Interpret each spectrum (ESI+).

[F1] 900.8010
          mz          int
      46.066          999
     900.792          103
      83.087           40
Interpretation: Ion formula probably C57H106NO6+. Likely class: Glycerolipids. Estimated probability 0.79. RT = 99.0 min

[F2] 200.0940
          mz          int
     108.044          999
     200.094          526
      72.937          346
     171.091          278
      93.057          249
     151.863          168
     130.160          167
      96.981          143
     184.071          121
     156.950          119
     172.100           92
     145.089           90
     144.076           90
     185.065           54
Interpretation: Small ions: 171.091 C11H11N2+. No confident formula. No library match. RT = 99.1 min

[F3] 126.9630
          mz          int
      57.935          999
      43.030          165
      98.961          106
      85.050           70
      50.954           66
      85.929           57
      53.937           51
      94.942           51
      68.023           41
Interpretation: Likely inorganic or metal-containing ion. Estimated probability 0.80. RT = 99.1 min

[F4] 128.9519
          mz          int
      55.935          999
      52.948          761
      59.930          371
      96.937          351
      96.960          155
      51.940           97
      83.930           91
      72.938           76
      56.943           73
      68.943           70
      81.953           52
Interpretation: Likely inorganic or metal-containing ion. Estimated probability 0.80. RT = 99.1 min

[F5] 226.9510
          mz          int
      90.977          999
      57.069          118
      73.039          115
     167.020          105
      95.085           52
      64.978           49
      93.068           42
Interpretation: No confident formula. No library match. RT = 99.4 min

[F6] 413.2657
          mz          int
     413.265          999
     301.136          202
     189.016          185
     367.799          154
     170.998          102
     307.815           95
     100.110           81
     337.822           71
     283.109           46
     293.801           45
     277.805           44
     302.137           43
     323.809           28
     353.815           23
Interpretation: Ion formula probably C24H38NaO4+. RT = 99.9 min

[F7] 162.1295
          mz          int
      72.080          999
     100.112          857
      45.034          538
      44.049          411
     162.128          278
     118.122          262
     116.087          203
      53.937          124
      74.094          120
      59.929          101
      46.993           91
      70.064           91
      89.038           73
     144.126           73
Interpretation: Mass differences fit C2H6O to 116.087. Small ions: 100.112 C6H14N+, 72.080 C4H10N+, 44.049 C2H6N+. No confident formula. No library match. RT = 100.1 min

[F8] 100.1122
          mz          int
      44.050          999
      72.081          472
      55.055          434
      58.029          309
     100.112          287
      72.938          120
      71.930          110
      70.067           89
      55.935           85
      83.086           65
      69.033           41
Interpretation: Ion formula probably C6H14N+. The call may need more than this one scan. RT = 100.3 min

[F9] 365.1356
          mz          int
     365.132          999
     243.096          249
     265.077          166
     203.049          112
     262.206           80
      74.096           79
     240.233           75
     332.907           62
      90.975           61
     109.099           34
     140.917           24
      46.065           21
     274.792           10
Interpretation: Small ions: 74.096 C4H12N+, 46.065 C2H8N+. No confident formula. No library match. RT = 100.4 min

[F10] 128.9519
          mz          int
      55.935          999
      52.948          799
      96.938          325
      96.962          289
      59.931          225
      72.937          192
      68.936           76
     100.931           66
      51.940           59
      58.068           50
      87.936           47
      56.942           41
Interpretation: Likely inorganic or metal-containing ion. Estimated probability 0.80. RT = 100.6 min

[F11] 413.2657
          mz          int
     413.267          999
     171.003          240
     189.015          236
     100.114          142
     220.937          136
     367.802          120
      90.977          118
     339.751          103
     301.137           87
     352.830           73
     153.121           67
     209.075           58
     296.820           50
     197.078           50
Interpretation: Ion formula probably C24H38NaO4+. RT = 100.6 min

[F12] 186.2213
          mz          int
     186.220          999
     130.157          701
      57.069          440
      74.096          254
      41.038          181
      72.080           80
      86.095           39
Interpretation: Small ions: 74.096 C4H12N+, 72.080 C4H10N+, 57.069 C4H9+. No confident formula. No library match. RT = 100.6 min

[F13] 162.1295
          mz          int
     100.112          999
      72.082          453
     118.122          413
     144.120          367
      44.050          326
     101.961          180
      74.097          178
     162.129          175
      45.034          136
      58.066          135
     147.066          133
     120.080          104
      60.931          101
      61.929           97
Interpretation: Small ions: 100.112 C6H14N+, 58.066 C3H8N+. No confident formula. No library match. RT = 100.8 min

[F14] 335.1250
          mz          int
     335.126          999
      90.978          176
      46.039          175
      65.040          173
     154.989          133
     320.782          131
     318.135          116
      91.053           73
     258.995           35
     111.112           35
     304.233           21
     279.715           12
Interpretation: [M+Na]+ of C19H20O4; a weak lead is Benzyl butyl phthalate, CCCCOC(=O)c1ccccc1C(=O)OCc1ccccc1 or something close to it. RT = 100.8 min

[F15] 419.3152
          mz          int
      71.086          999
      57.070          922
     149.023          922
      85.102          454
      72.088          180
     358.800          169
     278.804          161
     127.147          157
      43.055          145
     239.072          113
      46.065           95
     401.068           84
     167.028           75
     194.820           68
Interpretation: [M+H]+ of C26H42O4; a weak lead is Diisononyl phthalate, CC(C)CCCCCCOC(=O)c1ccccc1C(=O)OCCCCCCC(C)C or something close to it. Likely class: Benzene and substituted derivatives. Estimated probability 0.68. RT = 100.9 min.
Ranked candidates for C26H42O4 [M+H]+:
Diisononyl phthalate, CC(C)CCCCCCOC(=O)c1ccccc1C(=O)OCCCCCCC(C)C (18%)
Bis(3,5,5-trimethylhexyl) phthalate, CC(CCOC(=O)c1ccccc1C(=O)OCCC(C)CC(C)(C)C)CC(C)(C)C (9%)
CC(C)CCCCCCCOC(=O)c1ccccc1C(=O)OCCCCCC(C)C (6%)
Dinonyl phthalate, CCCCCCCCCOC(=O)c1ccccc1C(=O)OCCCCCCCCC (3%)
bis(2,6-dimethylheptyl) benzene-1,2-dicarboxylate, CC(C)CCCC(C)COC(=O)c1ccccc1C(=O)OCC(C)CCCC(C)C (3%)
something else (61%)
Peak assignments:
149.023 C8H5O3+
127.147 C9H19+
85.102 C6H13+
71.086 C5H11+
57.070 C4H9+
43.055 C3H7+

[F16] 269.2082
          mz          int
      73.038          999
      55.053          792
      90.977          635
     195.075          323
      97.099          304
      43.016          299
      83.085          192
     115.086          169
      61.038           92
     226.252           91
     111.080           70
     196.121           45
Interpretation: Small ions: 55.053 C4H7+. No confident formula. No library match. RT = 100.9 min

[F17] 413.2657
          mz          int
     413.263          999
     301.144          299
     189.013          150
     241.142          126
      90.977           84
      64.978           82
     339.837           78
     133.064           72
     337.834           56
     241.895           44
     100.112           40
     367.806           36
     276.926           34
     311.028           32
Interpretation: Ion formula probably C24H38NaO4+. RT = 101.3 min

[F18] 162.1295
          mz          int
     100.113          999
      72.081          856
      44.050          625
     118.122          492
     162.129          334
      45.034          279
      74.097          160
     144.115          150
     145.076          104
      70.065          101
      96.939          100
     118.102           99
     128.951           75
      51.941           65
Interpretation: Small ions: 74.097 C4H12N+, 72.081 C4H10N+, 70.065 C4H8N+, 44.050 C2H6N+. No confident formula. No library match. RT = 101.3 min

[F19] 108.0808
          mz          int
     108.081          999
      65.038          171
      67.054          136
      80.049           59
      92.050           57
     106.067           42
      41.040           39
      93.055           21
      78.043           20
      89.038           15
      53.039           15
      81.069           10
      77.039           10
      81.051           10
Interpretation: Ion formula probably C7H10N+. The call may need more than this one scan. Estimated probability 0.84. RT = 101.6 min.
Peak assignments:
108.081 C7H10N+ (precursor)
81.069 C6H9+ (loss of HCN)
80.049 C5H6N+ (loss of C2H4)
77.039 C6H5+ (loss of CH5N)
67.054 C5H7+ (loss of C2H3N)
65.038 C5H5+ (loss of C2H5N)
53.039 C4H5+ (loss of C3H5N)

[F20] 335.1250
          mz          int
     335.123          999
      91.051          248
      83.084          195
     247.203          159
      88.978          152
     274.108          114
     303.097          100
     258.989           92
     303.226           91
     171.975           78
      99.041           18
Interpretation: Likely formula C19H20O4 ([M+Na]+, ion C19H20NaO4+). RT = 102.0 min

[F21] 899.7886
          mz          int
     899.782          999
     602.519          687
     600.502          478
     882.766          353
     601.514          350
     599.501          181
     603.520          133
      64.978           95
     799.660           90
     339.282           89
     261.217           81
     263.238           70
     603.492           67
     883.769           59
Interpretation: Ion formula probably C57H104NO6+. The selected precursor is its M+1 isotope peak. RT = 102.2 min

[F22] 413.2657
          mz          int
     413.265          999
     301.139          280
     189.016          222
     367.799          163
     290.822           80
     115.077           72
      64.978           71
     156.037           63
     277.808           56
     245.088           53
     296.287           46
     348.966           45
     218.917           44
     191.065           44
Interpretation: [M+Na]+ of C24H38O4; a weak lead is Diisooctyl phthalate, CC(C)CCCCCOC(=O)c1ccccc1C(=O)OCCCCCC(C)C or something close to it. RT = 102.4 min

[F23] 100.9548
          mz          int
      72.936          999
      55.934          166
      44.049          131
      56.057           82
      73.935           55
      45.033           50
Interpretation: Mass differences fit CH3NO to 55.934. No confident formula. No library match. RT = 102.5 min

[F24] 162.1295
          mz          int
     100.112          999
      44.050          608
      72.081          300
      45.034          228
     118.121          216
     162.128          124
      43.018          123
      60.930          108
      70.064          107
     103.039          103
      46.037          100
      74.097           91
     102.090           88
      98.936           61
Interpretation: Small ions: 100.112 C6H14N+, 74.097 C4H12N+, 72.081 C4H10N+. No confident formula. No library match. RT = 102.5 min

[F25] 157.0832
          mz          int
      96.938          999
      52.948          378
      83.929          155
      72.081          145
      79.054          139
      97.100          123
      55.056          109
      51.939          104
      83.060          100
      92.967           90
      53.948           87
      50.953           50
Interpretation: Likely inorganic or metal-containing ion. Estimated probability 0.80. RT = 102.6 min

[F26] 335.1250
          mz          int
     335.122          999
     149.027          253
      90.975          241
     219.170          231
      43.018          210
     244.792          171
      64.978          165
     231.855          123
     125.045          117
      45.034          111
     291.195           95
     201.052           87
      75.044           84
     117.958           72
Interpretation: Small ions: 75.044 C3H7O2+, 45.034 C2H5O+, 43.018 C2H3O+. No confident formula. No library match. RT = 102.7 min

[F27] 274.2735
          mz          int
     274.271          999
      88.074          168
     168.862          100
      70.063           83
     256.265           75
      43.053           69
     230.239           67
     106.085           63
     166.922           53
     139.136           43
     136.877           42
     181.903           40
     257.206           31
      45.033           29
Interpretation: Small ions: 106.085 C4H12NO2+, 45.033 C2H5O+, 43.053 C3H7+. No confident formula. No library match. RT = 102.9 min

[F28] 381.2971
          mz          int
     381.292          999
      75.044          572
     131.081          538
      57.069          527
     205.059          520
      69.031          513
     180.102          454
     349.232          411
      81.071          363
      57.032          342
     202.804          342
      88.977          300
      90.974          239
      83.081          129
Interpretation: Small ions: 131.081 C5H11N2O2+, 75.044 C3H7O2+. No confident formula. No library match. RT = 102.9 min

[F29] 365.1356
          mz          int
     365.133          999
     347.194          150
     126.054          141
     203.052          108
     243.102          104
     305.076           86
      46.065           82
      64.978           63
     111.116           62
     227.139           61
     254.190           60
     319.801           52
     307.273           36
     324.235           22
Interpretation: Small ions: 111.116 C8H15+, 46.065 C2H8N+. No confident formula. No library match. RT = 103.0 min

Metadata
Sample origin: Homo sapiens
Instrument: 6545 Q-TOF LC/MS
Study: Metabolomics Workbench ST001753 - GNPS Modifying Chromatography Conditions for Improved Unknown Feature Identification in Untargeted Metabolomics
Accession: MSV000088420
